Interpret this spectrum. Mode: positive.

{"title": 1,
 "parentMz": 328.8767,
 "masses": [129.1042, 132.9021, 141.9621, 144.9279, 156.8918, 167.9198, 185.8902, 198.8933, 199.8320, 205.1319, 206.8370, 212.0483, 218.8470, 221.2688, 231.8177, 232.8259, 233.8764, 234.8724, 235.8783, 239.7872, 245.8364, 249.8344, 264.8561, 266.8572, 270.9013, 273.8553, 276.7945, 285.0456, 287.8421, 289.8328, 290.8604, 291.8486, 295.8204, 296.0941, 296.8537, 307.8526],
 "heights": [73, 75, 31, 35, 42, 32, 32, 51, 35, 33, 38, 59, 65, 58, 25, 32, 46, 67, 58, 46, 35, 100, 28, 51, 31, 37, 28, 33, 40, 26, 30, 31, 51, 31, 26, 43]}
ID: Formula: undetermined. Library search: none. The spectrum may be mixed. Retention time: 0.6 min. Energy setting: 15.

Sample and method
Instrument: Waters SYNAPT G2-S
